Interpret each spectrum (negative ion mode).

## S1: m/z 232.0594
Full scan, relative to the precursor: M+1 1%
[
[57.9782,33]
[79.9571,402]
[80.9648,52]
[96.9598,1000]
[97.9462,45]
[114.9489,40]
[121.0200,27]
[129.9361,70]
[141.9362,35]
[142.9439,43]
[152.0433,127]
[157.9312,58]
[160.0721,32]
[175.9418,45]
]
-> Reads as inorganic or metal-containing ion. Confidence 0.80. Eluted at 8.8 min. Energy setting: 35.

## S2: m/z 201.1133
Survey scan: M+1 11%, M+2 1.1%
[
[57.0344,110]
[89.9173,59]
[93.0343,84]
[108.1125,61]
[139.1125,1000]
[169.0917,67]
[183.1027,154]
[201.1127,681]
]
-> Likely Sebacic acid, O=C(O)CCCCCCCCC(=O)O (C10H18O4, [M-H]-). Likely class: Fatty Acyls. Confidence 0.79. Eluted at 8.8 min. Energy setting: 35.
Peak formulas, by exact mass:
  57.0344 C3H5O-
  93.0343 C6H5O-
  139.1125 C9H15O-
  183.1027 C10H15O3-
  201.1127 C10H17O4- precursor
Possible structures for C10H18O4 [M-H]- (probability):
  Sebacic acid, O=C(O)CCCCCCCCC(=O)O: 79%
  not listed: 21%

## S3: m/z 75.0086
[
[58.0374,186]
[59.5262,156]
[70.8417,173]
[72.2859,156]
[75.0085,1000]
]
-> Ion formula C2H3O3-; adduct and structure open. May be an in-source fragment. Eluted at 8.8 min. Energy setting: 35.

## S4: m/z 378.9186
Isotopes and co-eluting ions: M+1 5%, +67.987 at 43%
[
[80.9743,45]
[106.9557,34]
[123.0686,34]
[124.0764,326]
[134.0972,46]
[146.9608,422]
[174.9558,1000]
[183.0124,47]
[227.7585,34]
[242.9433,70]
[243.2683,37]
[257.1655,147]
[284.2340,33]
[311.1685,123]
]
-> Reads as inorganic or metal-containing ion. Confidence 0.80. Eluted at 8.9 min. Energy setting: 35.

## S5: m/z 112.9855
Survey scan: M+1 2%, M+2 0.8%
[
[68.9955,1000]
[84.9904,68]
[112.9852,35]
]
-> Likely Trifluoroacetic acid, O=C(O)C(F)(F)F (C2HF3O2, [M-H]-). Confidence 0.81. Eluted at 8.9 min. Energy setting: 35.
Peak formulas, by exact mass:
  68.9955 CF3-
  84.9904 CF3O-
  112.9852 C2F3O2- precursor
Possible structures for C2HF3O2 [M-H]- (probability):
  Trifluoroacetic acid, O=C(O)C(F)(F)F: 81%
  not listed: 19%

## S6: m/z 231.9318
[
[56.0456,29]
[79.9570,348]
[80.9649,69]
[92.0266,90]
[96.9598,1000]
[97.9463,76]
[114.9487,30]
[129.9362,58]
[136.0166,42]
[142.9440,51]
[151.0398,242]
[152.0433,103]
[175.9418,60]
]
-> Reads as inorganic or metal-containing ion. This scan alone may not settle the call. Confidence 0.78. The spectrum may be mixed. Eluted at 8.9 min. Energy setting: 35.

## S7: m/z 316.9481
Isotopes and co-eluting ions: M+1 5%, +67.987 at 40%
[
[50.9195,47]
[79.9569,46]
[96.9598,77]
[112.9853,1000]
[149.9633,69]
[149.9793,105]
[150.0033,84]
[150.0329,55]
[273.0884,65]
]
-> Reads as inorganic or metal-containing ion. Confidence 0.80. Eluted at 8.9 min. Energy setting: 35.

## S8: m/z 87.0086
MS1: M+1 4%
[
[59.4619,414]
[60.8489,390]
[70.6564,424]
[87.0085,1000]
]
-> Ion formula C3H3O3-; adduct and structure open. May be an in-source fragment. Much of the strong signal is not assigned to this ion. Eluted at 8.9 min. Energy setting: 35.

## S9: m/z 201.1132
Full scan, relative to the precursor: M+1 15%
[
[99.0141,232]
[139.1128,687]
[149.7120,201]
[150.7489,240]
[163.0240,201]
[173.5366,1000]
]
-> Ion C10H17O4-, likely [M-H]- of C10H18O4; structure open. Much of the strong signal is not assigned to this ion. Eluted at 8.9 min. Energy setting: 35.

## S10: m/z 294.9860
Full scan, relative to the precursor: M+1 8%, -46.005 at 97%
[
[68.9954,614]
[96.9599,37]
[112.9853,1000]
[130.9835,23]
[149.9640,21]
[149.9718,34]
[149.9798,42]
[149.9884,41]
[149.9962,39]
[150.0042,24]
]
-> Reads as inorganic or metal-containing ion. Confidence 0.80. Eluted at 8.9 min. Energy setting: 35.

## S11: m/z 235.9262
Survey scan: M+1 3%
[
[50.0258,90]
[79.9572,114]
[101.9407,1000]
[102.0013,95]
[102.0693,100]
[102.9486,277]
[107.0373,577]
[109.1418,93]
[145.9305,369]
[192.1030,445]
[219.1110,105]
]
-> Reads as inorganic or metal-containing ion. Confidence 0.80. Eluted at 9.0 min. Energy setting: 35.

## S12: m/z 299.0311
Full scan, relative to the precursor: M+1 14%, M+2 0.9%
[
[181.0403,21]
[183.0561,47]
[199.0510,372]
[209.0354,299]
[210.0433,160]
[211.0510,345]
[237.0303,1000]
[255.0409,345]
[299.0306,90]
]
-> Tentatively Cinnabarinic acid, Nc1c(C(=O)O)c2nc3c(C(=O)O)cccc3oc-2cc1=O (C14H8N2O6, [M-H]-). Likely class: Diazanaphthalenes. Confidence 0.51. Eluted at 9.0 min. Energy setting: 35.
Peak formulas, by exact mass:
  183.0561 C11H7N2O-
  199.0510 C11H7N2O2-
  211.0510 C12H7N2O2-
  255.0409 C13H7N2O4-
  299.0306 C14H7N2O6- precursor
Possible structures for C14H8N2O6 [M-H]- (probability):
  Cinnabarinic acid, Nc1c(C(=O)O)c2nc3c(C(=O)O)cccc3oc-2cc1=O: 51%
  not listed: 49%

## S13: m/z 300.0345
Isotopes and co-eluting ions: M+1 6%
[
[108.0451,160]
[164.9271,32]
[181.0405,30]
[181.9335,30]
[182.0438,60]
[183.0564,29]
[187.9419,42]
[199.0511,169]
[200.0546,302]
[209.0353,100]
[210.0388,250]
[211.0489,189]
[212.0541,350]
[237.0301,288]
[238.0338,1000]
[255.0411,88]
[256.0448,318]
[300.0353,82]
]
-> Ion formula C14H7N2O6-; adduct and structure open. What was isolated is the M+1 isotope of that ion. Eluted at 9.0 min. Energy setting: 35.

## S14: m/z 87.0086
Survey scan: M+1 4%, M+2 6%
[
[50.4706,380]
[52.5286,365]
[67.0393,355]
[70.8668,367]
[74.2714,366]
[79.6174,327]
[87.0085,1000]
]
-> Ion formula C3H3O3-; adduct and structure open. May be an in-source fragment. Much of the strong signal is not assigned to this ion. Eluted at 9.0 min. Energy setting: 35.

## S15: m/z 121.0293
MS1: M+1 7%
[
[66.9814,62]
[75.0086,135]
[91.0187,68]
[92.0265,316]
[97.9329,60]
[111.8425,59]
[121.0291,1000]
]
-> [M-H]- of C7H6O2; a weak lead is 4-hydroxybenzaldehyde, O=Cc1ccc(O)cc1 or something close to it. Likely class: Organooxygen compounds. Confidence 0.64. Eluted at 9.0 min. Energy setting: 35.
Peak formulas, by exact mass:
  92.0265 C6H4O-•
  121.0291 C7H5O2- precursor
Possible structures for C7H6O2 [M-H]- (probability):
  4-hydroxybenzaldehyde, O=Cc1ccc(O)cc1: 36%
  3-Hydroxybenzaldehyde, O=Cc1cccc(O)c1: 18%
  not listed: 46%

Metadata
Source: Homo sapiens
Instrument: Thermo Fusion Tribrid Orbitrap
Preparation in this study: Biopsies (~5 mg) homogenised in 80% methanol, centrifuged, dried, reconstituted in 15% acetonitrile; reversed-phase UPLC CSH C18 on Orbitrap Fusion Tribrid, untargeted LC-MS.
Treatment: before FMT-AID
Clinical group: ulcerative colitis
Material: colon biopsy
This injection: factor: Pre-FMT; chromatography: Reversed phase; ACQUITY UPLC CSH C18 (100 x 1 mm, 1.7 um)
Project: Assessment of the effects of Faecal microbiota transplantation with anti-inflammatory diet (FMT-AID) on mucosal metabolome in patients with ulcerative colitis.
